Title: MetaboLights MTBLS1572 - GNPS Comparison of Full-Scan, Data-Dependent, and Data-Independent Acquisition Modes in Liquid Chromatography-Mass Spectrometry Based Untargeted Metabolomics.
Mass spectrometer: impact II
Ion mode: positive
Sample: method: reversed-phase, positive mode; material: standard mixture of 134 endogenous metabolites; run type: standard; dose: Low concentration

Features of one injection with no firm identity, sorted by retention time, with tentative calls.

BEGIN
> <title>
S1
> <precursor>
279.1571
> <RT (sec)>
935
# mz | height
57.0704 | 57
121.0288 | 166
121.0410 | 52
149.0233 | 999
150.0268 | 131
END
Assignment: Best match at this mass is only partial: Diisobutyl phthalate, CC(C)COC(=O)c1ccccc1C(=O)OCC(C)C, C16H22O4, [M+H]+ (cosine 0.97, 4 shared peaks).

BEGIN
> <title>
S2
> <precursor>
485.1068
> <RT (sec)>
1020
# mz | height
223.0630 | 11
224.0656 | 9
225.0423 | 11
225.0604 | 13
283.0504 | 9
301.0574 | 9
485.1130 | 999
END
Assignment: Likely siloxane background ion. This scan alone may not settle the call. Confidence 0.93.

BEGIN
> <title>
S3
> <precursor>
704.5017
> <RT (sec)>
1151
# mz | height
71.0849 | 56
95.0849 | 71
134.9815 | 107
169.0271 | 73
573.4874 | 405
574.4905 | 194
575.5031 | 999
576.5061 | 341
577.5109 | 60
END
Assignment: Formula candidates: C41H71NO6P+ 0.10.

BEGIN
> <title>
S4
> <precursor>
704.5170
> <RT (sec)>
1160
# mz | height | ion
71.0852 | 57 | C5H11+
81.0700 | 60 | C6H9+
95.0852 | 77 | C7H11+
134.9825 | 70 | C3H4O4P+
169.0267 | 72 | 
223.0647 | 56 | 
239.2373 | 56 | C16H31O+
355.0697 | 86 | 
371.1000 | 47 | 
573.4874 | 351 | C37H65O4+ (CH10NO4P lost)
574.4923 | 154 | 
575.5043 | 999 | C37H67O4+ (CH8NO4P lost)
576.5049 | 353 | 
577.5106 | 62 | 
END
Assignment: Best ion formula, uncertain: C38H75NO8P+. This scan alone may not settle the call. Confidence 0.66.
Structure candidates for C38H71O8P [M+NH4]+, most likely first: CCCCCC=CCC=CCCCCCCCC(=O)OC(COC(=O)CCCCCCCCCCCCCCC)COP(=O)(O)OC, p=0.18; CCCCCC=CCC=CCCCCCCCCCC(=O)OC(COC(=O)CCCCCCCCCCCCC)COP(=O)(O)OC, p=0.06; CCCCCC=CCC=CCCCCCCCCCCCC(=O)OC(COC(=O)CCCCCCCCCCC)COP(=O)(O)OC, p=0.04; none of these, p=0.72

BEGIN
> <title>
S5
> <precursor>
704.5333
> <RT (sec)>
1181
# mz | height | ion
57.0698 | 54 | C4H9+
71.0858 | 50 | C5H11+
83.0856 | 51 | C6H11+
85.1022 | 67 | C6H13+
95.0857 | 86 | C7H11+
109.1013 | 78 | C8H13+
123.1172 | 61 | C9H15+
134.9815 | 95 | 
169.0273 | 48 | 
573.4871 | 463 | 
574.4922 | 197 | 
575.5037 | 999 | C37H67O4+ (CH8NO4P lost)
576.5089 | 469 | 
577.5103 | 77 | 
595.4726 | 45 | C32H68O7P+ (C6H7NO lost)
END
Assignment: Best ion formula, uncertain: C38H75NO8P+. Confidence 0.89.
Structure candidates for C38H71O8P [M+NH4]+, most likely first: CCCCCC=CCC=CCCCCCCCC(=O)OC(COC(=O)CCCCCCCCCCCCCCC)COP(=O)(O)OC, p=0.29; CCCCCC=CCC=CCCCCCCCCCC(=O)OC(COC(=O)CCCCCCCCCCCCC)COP(=O)(O)OC, p=0.09; CCCCCC=CCC=CCCCCCCCCCCCC(=O)OC(COC(=O)CCCCCCCCCCC)COP(=O)(O)OC, p=0.07; none of these, p=0.55

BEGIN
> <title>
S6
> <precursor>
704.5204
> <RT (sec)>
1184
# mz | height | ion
57.0698 | 97 | C4H9+
71.0859 | 44 | C5H11+
81.0702 | 54 | C6H9+
95.0852 | 102 | C7H11+
134.9811 | 76 | 
169.0269 | 47 | 
239.2384 | 61 | C16H31O+
573.4860 | 478 | 
574.4881 | 181 | 
575.5024 | 999 | 
576.5070 | 366 | 
577.5076 | 80 | 
END
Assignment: Best ion formula, uncertain: C38H75NO8P+. Likely class: Glycerophospholipids. Confidence 0.89.
Structure candidates for C38H71O8P [M+NH4]+, most likely first: CCCCCC=CCC=CCCCCCCCC(=O)OC(COC(=O)CCCCCCCCCCCCCCC)COP(=O)(O)OC, p=0.29; CCCCCC=CCC=CCCCCCCCCCC(=O)OC(COC(=O)CCCCCCCCCCCCC)COP(=O)(O)OC, p=0.09; CCCCCC=CCC=CCCCCCCCCCCCC(=O)OC(COC(=O)CCCCCCCCCCC)COP(=O)(O)OC, p=0.07; none of these, p=0.55

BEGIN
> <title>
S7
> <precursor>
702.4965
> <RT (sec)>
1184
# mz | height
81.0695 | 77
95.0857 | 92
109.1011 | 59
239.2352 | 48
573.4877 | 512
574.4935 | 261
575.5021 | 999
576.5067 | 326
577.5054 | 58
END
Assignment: Formula candidates: C41H68NO8+ 0.18.

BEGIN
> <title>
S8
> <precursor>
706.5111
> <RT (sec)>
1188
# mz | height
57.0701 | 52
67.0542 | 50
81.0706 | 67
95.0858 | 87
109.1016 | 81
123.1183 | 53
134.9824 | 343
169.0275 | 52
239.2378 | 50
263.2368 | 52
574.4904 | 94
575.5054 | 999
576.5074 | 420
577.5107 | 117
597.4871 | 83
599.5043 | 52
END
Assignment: No annotation.
